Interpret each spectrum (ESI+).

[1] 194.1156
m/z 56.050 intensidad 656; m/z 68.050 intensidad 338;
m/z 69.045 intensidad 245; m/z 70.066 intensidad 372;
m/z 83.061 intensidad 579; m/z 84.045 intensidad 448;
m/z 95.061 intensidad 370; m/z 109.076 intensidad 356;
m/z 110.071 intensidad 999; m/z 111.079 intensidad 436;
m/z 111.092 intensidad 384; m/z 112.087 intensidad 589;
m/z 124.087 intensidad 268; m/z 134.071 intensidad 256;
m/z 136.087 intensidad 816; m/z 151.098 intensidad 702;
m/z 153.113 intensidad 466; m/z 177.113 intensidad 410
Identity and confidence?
Small ions: 153.113 C7H13N4+, 136.087 C7H10N3+, 134.071 C7H8N3+, 124.087 C6H10N3+, 84.045 C4H6NO+, 70.066 C4H8N+, 68.050 C4H6N+, 56.050 C3H6N+. Possible markers: 84.045 (glutamate or glutamine fragment), 70.066 (proline immonium). RT = 1070 s

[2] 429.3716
m/z 57.071 intensidad 175 (C4H9+); m/z 67.055 intensidad 98 (C5H7+);
m/z 71.086 intensidad 95 (C5H11+); m/z 79.055 intensidad 85 (C6H7+);
m/z 81.070 intensidad 99 (C6H9+); m/z 91.055 intensidad 143 (C7H7+);
m/z 105.070 intensidad 142 (C8H9+); m/z 107.086 intensidad 120 (C8H11+);
m/z 119.086 intensidad 139 (C9H11+); m/z 135.080 intensidad 86 (C9H11O+);
m/z 137.096 intensidad 176 (C9H13O+); m/z 145.101 intensidad 83 (C11H13+);
m/z 149.096 intensidad 157 (C10H13O+); m/z 163.112 intensidad 192 (C11H15O+);
m/z 165.091 intensidad 999 (C10H13O2+); m/z 177.091 intensidad 104 (C11H13O2+);
m/z 191.107 intensidad 93 (C12H15O2+); m/z 205.122 intensidad 129 (C13H17O2+)
Which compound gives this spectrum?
Tentative composition C29H49O2+. A better scan would help confirm this. Confidence 0.78. RT = 1278 s

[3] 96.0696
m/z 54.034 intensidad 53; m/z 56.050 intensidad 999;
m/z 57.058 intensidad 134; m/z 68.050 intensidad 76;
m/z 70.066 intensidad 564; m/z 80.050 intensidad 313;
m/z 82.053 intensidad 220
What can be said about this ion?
Small ions: 80.050 C5H6N+, 68.050 C4H6N+, 56.050 C3H6N+, 54.034 C3H4N+. RT = 1237 s

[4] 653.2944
m/z 375.160 intensidad 69; m/z 389.175 intensidad 66;
m/z 390.183 intensidad 90 (C23H24N3O3+); m/z 391.191 intensidad 189;
m/z 405.207 intensidad 182; m/z 406.215 intensidad 100 (C24H28N3O3+);
m/z 420.230 intensidad 65 (C25H30N3O3+); m/z 421.238 intensidad 114;
m/z 465.228 intensidad 252; m/z 480.251 intensidad 122 (C27H34N3O5+ (C10H7NO2 lost));
m/z 503.244 intensidad 200; m/z 535.270 intensidad 258;
m/z 561.249 intensidad 89; m/z 579.260 intensidad 999 (C34H35N4O5+ (C3H6O2 lost));
m/z 593.277 intensidad 63 (C35H37N4O5+ (C2H4O2 lost)); m/z 594.283 intensidad 93;
m/z 621.270 intensidad 112 (C36H37N4O6+ (CH4O lost)); m/z 653.298 intensidad 82 (C37H41N4O7+ (precursor))
Identity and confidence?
Ion C37H41N4O7+, likely [M+H]+ of C37H40N4O7; structure open. Confidence 0.76. RT = 1001 s.
Structure candidates for C37H40N4O7 [M+H]+, most likely first: C=Cc1c2[nH]c(c1C)C=C1N=C(C(=C(O)C(=O)OC)C3=NC(=CC4=NC(=C2)C(C)=C4CC)C(C)=C3C(=O)OC)C(CCC(=O)OC)C1C 0.07; C=Cc1c(C)c2cc3nc(c4c5nc(cc6[nH]c(cc1[nH]2)c(C)c6CC)C(C)=C5C(=O)OC4(OC)C(=O)OC)C(CCC(=O)OC)C3C 0.04; none of these 0.89

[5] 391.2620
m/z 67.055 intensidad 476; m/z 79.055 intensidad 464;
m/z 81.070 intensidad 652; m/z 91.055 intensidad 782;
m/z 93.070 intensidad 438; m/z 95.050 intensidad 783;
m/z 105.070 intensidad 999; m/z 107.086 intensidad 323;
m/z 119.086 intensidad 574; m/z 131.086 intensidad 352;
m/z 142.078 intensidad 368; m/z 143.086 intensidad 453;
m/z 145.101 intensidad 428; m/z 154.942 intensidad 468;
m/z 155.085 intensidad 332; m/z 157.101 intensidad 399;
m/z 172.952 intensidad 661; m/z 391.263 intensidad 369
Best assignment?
Candidate ion formulas, none certain: C27H35O2+, score 0.81. Assuming C27H35O2+: assigned ions: 157.101 C12H13+, 155.085 C12H11+, 145.101 C11H13+, 143.086 C11H11+, 131.086 C10H11+, 119.086 C9H11+, 107.086 C8H11+, 105.070 C8H9+, 95.050 C6H7O+, 93.070 C7H9+, 91.055 C7H7+, 81.070 C6H9+, 79.055 C6H7+, 67.055 C5H7+. RT = 862 s

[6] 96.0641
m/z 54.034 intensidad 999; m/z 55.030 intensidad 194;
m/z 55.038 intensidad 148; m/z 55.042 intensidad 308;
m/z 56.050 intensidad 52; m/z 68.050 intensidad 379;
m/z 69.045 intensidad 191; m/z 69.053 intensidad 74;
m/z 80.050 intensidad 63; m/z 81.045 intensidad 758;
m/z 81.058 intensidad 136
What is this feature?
Not annotated. RT = 1218 s

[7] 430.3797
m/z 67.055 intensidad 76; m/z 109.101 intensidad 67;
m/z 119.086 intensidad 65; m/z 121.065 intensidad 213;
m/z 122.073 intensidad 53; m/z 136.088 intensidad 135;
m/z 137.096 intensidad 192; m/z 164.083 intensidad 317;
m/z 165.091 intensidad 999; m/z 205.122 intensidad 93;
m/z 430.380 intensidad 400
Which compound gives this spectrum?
Small ions: 119.086 C9H11+, 109.101 C8H13+, 67.055 C5H7+. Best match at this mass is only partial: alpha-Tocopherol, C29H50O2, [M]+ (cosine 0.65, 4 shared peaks). RT = 980 s

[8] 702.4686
m/z 60.081 intensidad 72 (C3H10N+); m/z 71.074 intensidad 85;
m/z 86.097 intensidad 417 (C5H12N+); m/z 98.985 intensidad 118 (H4O4P+);
m/z 125.000 intensidad 342 (C2H6O4P+); m/z 184.073 intensidad 999 (C5H15NO4P+)
Best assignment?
Tentative composition C37H69NO9P+. RT = 951 s

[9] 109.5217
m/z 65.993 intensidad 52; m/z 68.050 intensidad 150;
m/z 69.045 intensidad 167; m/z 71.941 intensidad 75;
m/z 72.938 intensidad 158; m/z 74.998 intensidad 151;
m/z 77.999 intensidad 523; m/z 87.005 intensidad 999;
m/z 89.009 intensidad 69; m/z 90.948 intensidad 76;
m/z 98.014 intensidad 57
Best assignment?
Not annotated. RT = 900 s

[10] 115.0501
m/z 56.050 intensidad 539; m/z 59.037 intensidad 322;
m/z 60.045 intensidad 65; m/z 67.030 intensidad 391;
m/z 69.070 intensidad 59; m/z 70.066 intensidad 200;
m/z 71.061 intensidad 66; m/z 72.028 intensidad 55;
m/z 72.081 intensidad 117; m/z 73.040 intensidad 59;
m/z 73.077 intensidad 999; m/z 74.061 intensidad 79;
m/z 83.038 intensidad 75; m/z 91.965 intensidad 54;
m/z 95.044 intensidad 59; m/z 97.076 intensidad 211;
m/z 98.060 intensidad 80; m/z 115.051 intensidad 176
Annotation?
Tentative composition C4H7N2O2+. RT = 895 s

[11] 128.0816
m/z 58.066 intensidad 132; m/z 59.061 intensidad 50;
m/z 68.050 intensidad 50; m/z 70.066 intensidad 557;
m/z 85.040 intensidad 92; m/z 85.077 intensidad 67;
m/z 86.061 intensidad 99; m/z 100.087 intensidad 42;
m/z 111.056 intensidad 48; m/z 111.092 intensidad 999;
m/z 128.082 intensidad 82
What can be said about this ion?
Tentative composition C5H10N3O+. Much of the strong signal is not assigned to this ion. RT = 1325 s

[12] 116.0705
m/z 56.050 intensidad 58 (C3H6N+ (C2H4O2 lost)); m/z 56.965 intensidad 49;
m/z 67.936 intensidad 84; m/z 68.033 intensidad 63;
m/z 70.066 intensidad 999 (C4H8N+ (CH2O2 lost)); m/z 71.013 intensidad 75 (C3H3O2+ (C2H7N lost));
m/z 74.061 intensidad 140 (C3H8NO+ (C2H2O lost)); m/z 74.938 intensidad 86;
m/z 75.027 intensidad 77; m/z 88.040 intensidad 60 (C3H6NO2+ (C2H4 lost));
m/z 88.076 intensidad 101 (C4H10NO+ (CO lost)); m/z 93.000 intensidad 52;
m/z 93.037 intensidad 103; m/z 116.071 intensidad 171 (C5H10NO2+ (precursor))
Which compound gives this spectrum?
Tentatively Proline, O=C(O)C1CCCN1 or a related isomer (C5H9NO2, [M+H]+). Confidence 0.68. RT = 1353 s.
Structure candidates for C5H9NO2 [M+H]+, most likely first: Proline, O=C(O)C1CCCN1 0.34; none of these 0.66

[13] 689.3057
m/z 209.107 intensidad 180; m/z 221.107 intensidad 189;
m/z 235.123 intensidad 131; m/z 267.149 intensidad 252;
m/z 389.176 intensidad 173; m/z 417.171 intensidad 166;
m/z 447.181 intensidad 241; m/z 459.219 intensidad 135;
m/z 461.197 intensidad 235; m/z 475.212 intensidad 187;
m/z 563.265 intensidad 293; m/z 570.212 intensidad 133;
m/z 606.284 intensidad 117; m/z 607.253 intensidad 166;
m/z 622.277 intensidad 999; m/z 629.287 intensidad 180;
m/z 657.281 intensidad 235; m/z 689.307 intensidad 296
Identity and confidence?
Mass differences fit CH4O to 657.281, C2H4O2 to 629.287. RT = 1207 s

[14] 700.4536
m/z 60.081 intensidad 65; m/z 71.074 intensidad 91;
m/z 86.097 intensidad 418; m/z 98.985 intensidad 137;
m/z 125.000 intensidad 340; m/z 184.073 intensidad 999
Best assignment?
Candidate ion formulas, none certain: C37H67NO9P+, score 0.63. If right, neutral C37H66NO9P, [M+H]+. Assuming C37H67NO9P+: fragment formulas: 184.073 C5H15NO4P+, 125.000 C2H6O4P+, 98.985 H4O4P+, 86.097 C5H12N+, 60.081 C3H10N+. RT = 861 s

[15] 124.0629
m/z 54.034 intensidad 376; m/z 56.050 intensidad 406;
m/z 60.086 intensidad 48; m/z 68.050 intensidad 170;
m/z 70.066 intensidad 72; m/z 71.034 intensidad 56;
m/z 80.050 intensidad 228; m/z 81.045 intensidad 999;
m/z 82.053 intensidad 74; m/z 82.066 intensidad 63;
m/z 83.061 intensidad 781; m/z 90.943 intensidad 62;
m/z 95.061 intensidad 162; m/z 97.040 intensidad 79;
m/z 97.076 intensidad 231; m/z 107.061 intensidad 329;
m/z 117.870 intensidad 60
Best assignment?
Small ions: 107.061 C6H7N2+, 97.040 C4H5N2O+, 95.061 C5H7N2+, 83.061 C4H7N2+, 82.066 C5H8N+, 81.045 C4H5N2+, 80.050 C5H6N+, 70.066 C4H8N+, 68.050 C4H6N+, 56.050 C3H6N+, 54.034 C3H4N+. RT = 1211 s

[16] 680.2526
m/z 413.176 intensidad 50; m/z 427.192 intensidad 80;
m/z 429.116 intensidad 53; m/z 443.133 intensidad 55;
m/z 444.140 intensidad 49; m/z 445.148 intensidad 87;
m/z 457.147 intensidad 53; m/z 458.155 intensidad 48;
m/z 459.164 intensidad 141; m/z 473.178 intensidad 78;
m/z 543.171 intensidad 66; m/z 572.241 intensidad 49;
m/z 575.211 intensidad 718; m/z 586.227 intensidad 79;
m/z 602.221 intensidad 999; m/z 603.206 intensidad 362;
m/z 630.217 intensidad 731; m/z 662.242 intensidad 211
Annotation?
Candidate ion formulas, none certain: C33H40F2NO12+, score 0.47. RT = 1164 s

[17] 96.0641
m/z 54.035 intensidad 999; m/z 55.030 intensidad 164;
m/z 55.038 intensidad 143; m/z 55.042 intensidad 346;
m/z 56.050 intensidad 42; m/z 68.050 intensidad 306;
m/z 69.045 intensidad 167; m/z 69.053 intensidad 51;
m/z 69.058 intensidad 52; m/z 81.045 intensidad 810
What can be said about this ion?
Tentative composition C5H7N2+. The selected precursor is its M+1 isotope peak. Confidence 0.75. RT = 1310 s

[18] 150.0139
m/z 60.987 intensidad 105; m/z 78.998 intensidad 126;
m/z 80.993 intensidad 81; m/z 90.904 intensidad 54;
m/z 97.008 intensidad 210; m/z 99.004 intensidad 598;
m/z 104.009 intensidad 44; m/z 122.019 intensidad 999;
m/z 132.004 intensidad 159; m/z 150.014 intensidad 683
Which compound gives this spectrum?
Mass differences fit H2O to 132.004, CO to 122.019. RT = 1449 s

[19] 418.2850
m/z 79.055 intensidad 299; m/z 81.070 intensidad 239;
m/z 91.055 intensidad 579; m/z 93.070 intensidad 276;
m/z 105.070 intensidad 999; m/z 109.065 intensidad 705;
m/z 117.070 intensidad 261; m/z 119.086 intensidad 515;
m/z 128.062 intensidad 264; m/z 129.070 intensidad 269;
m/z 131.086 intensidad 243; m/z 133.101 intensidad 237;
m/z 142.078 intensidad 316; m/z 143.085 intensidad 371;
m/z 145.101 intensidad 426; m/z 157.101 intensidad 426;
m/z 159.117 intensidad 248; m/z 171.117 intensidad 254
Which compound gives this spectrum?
Small ions: 171.117 C13H15+, 159.117 C12H15+, 157.101 C12H13+, 145.101 C11H13+, 143.085 C11H11+, 133.101 C10H13+, 131.086 C10H11+, 129.070 C10H9+, 119.086 C9H11+, 117.070 C9H9+, 109.065 C7H9O+, 105.070 C8H9+, 93.070 C7H9+, 91.055 C7H7+, 81.070 C6H9+, 79.055 C6H7+. Possible markers: 91.055 (benzyl or tropylium). RT = 1035 s

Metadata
Organism: Arabidopsis thaliana
Mass spectrometer: Q Exactive
Time: 6 h after wounding
Treatment: wounding
Genotype: wild type (Col)
Setting: far-red enriched light
Method: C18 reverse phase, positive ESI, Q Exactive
Extract: methanol-water (1:1)
Material: leaves
Data set: Athaliana WT mutant 0-6h positive mode
MassIVE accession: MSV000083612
